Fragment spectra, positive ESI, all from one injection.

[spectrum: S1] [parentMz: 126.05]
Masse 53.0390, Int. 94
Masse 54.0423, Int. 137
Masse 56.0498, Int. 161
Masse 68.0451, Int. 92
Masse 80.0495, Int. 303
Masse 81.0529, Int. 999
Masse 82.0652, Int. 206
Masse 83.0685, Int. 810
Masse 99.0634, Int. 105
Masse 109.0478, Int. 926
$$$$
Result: Low-mass fragments fit 53.0390 C4H5+. Retention 451 s.

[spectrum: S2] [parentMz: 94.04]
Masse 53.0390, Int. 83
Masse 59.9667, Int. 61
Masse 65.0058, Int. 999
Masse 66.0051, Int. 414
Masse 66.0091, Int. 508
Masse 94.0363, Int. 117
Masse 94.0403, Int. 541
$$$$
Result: Low-mass fragments fit 53.0390 C4H5+. Retention 443 s.

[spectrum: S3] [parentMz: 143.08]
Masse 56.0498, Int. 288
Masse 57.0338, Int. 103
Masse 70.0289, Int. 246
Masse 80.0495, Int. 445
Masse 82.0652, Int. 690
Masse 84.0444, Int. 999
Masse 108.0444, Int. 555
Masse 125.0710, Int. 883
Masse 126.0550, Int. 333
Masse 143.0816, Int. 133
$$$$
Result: Low-mass fragments fit 126.0550 C6H8NO2+, 125.0710 C6H9N2O+, 84.0444 C4H6NO+, 82.0652 C5H8N+, 80.0495 C5H6N+, 70.0289 C3H4NO+, 57.0338 C3H5O+, 56.0498 C3H6N+. Possible markers: 84.0444 (glutamate or glutamine fragment). Retention 430 s.

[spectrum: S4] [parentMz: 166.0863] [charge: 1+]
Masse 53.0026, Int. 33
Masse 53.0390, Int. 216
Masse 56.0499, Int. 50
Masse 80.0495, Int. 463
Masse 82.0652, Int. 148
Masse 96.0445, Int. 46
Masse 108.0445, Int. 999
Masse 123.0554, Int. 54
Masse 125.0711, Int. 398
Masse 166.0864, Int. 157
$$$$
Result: Low-mass fragments fit 125.0711 C6H9N2O+, 123.0554 C6H7N2O+, 108.0445 C6H6NO+, 82.0652 C5H8N+, 80.0495 C5H6N+, 56.0499 C3H6N+, 53.0390 C4H5+. Retention 437 s.

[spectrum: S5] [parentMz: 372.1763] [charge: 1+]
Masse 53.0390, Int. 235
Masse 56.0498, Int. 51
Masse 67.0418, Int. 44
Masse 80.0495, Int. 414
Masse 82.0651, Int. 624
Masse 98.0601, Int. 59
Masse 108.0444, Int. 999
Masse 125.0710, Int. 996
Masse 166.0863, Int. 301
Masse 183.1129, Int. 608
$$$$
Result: Low-mass fragments fit 166.0863 C9H12NO2+, 125.0710 C6H9N2O+, 108.0444 C6H6NO+, 98.0601 C5H8NO+, 82.0651 C5H8N+, 80.0495 C5H6N+, 56.0498 C3H6N+, 53.0390 C4H5+. Retention 433 s.

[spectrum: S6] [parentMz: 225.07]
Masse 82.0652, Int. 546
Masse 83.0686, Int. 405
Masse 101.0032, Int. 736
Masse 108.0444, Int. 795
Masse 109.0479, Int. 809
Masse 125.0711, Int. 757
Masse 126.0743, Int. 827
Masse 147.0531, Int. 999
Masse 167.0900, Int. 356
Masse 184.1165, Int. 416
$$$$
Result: Low-mass fragments fit 125.0711 C6H9N2O+, 108.0444 C6H6NO+, 82.0652 C5H8N+. Retention 448 s.

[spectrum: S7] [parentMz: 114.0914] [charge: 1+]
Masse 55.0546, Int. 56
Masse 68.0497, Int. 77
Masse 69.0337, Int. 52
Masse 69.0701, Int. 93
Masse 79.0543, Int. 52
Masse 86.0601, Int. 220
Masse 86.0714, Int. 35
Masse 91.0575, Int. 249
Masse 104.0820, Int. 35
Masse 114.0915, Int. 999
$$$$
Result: Low-mass fragments fit 86.0714 C3H8N3+, 86.0601 C4H8NO+, 69.0701 C5H9+, 69.0337 C4H5O+, 68.0497 C4H6N+, 55.0546 C4H7+. Retention 441 s.

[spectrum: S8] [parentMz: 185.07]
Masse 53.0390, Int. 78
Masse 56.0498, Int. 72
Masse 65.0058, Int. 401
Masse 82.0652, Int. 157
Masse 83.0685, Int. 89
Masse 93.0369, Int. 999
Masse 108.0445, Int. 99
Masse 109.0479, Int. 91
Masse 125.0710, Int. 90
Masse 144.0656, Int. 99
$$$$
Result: The ion at 93.0369 would be the monomer if this is a proton-bound dimer. Low-mass fragments fit 144.0656 C6H10NO3+, 108.0445 C6H6NO+, 82.0652 C5H8N+, 56.0498 C3H6N+, 53.0390 C4H5+. Retention 445 s.

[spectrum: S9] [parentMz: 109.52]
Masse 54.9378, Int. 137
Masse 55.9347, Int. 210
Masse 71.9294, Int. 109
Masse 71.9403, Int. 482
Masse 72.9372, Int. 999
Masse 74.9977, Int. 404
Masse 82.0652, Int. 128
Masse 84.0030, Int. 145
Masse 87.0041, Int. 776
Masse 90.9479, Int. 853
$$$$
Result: Likely inorganic or metal-containing ion. Retention 439 s.

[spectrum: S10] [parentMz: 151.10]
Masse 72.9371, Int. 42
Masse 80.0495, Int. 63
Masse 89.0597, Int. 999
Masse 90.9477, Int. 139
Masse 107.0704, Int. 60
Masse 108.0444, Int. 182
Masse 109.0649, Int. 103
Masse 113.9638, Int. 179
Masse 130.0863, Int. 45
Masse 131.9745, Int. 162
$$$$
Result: Low-mass fragments fit 109.0649 C7H9O+, 108.0444 C6H6NO+, 80.0495 C5H6N+. Retention 434 s.

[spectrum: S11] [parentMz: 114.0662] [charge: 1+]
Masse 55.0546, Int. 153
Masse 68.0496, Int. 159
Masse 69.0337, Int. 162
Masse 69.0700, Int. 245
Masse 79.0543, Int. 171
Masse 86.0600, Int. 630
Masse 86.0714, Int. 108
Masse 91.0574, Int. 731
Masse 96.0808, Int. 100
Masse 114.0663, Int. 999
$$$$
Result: Low-mass fragments fit 86.0714 C3H8N3+, 86.0600 C4H8NO+, 69.0700 C5H9+, 69.0337 C4H5O+, 68.0496 C4H6N+, 55.0546 C4H7+. Retention 452 s.

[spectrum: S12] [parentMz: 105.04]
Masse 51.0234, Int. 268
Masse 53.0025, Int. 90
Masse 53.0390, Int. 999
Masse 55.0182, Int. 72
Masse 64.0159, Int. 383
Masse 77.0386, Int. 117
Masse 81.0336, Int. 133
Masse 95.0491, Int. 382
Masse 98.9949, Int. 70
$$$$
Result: Unassigned. Retention 437 s.

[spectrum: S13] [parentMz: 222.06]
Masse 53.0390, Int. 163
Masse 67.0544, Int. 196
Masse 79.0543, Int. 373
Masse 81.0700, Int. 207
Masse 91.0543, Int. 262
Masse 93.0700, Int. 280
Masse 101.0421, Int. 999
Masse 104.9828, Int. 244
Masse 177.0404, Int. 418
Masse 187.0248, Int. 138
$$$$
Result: Low-mass fragments fit 93.0700 C7H9+, 91.0543 C7H7+, 81.0700 C6H9+, 79.0543 C6H7+, 67.0544 C5H7+, 53.0390 C4H5+. Possible markers: 91.0543 (benzyl or tropylium). Retention 437 s.

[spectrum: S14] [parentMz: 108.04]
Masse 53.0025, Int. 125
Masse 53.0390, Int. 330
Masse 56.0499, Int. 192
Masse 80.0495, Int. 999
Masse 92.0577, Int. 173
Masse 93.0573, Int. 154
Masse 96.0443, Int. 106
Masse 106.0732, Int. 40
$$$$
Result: Unknown. Retention 438 s.

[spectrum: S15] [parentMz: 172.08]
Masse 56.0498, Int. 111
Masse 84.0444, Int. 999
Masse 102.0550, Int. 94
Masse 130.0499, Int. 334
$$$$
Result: C7H11N2O3+; most likely C7H10N2O3 as [M+H]+. No structure assigned. What was isolated is the M+1 isotope of that ion. Retention 429 s.

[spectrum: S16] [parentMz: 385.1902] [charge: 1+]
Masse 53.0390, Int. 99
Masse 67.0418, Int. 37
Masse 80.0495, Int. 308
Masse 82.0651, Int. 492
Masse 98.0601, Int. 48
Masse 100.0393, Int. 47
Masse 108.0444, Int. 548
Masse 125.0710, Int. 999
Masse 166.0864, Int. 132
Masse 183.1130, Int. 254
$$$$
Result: Low-mass fragments fit 166.0864 C9H12NO2+, 125.0710 C6H9N2O+, 108.0444 C6H6NO+, 82.0651 C5H8N+, 80.0495 C5H6N+, 53.0390 C4H5+. Retention 451 s.

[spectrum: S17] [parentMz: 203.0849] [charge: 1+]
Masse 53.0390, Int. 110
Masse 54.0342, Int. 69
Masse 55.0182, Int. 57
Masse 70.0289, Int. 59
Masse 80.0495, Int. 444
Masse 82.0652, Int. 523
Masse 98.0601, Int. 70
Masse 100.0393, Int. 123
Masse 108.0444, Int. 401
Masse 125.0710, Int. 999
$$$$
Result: Low-mass fragments fit 125.0710 C6H9N2O+, 100.0393 C4H6NO2+, 98.0601 C5H8NO+, 82.0652 C5H8N+, 80.0495 C5H6N+, 70.0289 C3H4NO+, 55.0182 C3H3O+, 54.0342 C3H4N+, 53.0390 C4H5+. Retention 449 s.

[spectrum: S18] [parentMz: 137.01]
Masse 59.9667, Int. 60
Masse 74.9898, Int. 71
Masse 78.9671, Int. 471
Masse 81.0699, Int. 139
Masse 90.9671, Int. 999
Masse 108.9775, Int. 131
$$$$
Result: No confident match or formula. Retention 433 s.

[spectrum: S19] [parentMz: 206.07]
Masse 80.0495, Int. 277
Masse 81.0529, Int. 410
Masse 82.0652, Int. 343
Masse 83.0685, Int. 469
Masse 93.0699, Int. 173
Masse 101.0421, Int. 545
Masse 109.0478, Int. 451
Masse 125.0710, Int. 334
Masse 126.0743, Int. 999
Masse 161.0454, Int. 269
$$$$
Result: Low-mass fragments fit 125.0710 C6H9N2O+, 82.0652 C5H8N+, 80.0495 C5H6N+. Retention 449 s.

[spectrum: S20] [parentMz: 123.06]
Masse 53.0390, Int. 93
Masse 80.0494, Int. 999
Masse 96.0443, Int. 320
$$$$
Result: No annotation. Retention 432 s.

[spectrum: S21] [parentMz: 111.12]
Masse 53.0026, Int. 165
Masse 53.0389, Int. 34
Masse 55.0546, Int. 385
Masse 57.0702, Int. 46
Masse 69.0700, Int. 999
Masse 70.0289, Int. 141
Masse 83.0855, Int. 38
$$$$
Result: Not annotated. Retention 438 s.

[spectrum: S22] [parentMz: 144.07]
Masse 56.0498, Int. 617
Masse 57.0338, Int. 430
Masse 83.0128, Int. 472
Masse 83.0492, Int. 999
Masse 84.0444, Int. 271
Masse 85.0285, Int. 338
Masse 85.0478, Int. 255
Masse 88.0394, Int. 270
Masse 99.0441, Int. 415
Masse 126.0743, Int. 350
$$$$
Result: Not annotated. Retention 452 s.

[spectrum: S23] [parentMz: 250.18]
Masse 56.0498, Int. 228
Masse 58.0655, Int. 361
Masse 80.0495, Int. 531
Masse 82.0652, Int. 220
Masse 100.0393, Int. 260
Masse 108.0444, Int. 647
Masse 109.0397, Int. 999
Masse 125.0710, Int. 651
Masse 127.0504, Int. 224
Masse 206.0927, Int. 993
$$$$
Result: Low-mass fragments fit 108.0444 C6H6NO+, 100.0393 C4H6NO2+, 82.0652 C5H8N+, 80.0495 C5H6N+, 58.0655 C3H8N+, 56.0498 C3H6N+. Retention 435 s.

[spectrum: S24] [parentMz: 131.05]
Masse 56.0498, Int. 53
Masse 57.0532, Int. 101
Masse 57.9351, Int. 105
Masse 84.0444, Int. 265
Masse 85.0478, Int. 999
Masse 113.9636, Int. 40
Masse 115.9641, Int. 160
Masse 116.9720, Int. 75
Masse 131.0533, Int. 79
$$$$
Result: Low-mass fragments fit 56.0498 C3H6N+. Retention 450 s.

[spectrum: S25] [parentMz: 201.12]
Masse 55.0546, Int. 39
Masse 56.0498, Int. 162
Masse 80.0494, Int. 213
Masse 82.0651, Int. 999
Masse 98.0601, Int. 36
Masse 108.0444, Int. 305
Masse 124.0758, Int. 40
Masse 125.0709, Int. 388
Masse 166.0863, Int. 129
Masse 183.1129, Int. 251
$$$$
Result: No confident match or formula. Retention 433 s.

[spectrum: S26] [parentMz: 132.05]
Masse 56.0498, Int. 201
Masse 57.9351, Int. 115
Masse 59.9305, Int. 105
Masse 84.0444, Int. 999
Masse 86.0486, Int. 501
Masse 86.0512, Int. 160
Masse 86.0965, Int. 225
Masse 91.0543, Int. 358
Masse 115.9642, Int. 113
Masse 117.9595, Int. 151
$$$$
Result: Low-mass fragments fit 56.0498 C3H6N+. Retention 443 s.

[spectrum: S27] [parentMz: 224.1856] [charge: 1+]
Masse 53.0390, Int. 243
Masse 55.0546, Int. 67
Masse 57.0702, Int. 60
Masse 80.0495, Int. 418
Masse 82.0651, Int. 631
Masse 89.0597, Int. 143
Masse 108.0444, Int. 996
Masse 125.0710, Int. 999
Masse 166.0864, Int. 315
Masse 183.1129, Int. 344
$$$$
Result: Not annotated. Retention 442 s.

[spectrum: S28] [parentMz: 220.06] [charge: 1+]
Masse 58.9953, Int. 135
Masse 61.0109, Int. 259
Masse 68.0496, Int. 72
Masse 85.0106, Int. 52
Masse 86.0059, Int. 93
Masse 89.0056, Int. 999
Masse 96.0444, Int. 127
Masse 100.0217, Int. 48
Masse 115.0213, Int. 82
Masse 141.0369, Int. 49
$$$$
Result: Low-mass fragments fit 96.0444 C5H6NO+, 68.0496 C4H6N+. Retention 447 s.

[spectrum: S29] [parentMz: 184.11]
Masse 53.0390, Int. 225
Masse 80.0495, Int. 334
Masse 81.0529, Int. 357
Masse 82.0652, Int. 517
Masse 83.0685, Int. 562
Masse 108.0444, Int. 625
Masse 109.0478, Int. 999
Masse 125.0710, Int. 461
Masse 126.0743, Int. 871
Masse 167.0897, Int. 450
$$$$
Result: Low-mass fragments fit 125.0710 C6H9N2O+, 108.0444 C6H6NO+, 82.0652 C5H8N+, 80.0495 C5H6N+, 53.0390 C4H5+. Retention 439 s.

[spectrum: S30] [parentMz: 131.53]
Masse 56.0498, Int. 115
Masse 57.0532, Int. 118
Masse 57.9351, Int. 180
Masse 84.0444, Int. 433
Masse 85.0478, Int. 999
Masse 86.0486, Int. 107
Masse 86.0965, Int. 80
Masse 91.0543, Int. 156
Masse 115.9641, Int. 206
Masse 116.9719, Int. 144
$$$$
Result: Unknown. Retention 448 s.

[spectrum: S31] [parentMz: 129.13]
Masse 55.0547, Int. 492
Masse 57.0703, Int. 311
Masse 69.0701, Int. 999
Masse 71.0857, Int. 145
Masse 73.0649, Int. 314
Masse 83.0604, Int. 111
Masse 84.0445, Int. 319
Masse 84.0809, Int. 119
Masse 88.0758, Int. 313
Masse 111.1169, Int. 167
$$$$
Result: Unknown. Retention 441 s.

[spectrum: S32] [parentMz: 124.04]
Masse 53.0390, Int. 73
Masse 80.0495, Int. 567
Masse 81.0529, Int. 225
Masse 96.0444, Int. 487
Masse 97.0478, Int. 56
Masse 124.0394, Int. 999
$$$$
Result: Low-mass fragments fit 96.0444 C5H6NO+, 80.0495 C5H6N+, 53.0390 C4H5+. Retention 446 s.

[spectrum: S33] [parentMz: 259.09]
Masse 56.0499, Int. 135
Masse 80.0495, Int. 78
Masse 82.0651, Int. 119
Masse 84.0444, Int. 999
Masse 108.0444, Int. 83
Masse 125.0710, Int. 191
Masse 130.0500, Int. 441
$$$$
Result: Low-mass fragments fit 130.0500 C5H8NO3+, 108.0444 C6H6NO+, 84.0444 C4H6NO+, 82.0651 C5H8N+, 80.0495 C5H6N+, 56.0499 C3H6N+. Possible markers: 84.0444 (glutamate or glutamine fragment). Retention 445 s.

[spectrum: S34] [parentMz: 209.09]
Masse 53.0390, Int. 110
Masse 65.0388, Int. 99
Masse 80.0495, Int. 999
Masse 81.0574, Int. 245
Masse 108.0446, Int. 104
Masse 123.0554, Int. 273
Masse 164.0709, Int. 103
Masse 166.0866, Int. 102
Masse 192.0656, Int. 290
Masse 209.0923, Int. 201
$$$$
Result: Low-mass fragments fit 80.0495 C5H6N+, 65.0388 C5H5+, 53.0390 C4H5+. Retention 452 s.

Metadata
MS platform: Q Exactive
Material: metabolite standard mixture 3 (sugars, organic acids, phosphates, nucleotides)
Method: MS/MS fragmentation, positive mode
Run type: standard
Dataset: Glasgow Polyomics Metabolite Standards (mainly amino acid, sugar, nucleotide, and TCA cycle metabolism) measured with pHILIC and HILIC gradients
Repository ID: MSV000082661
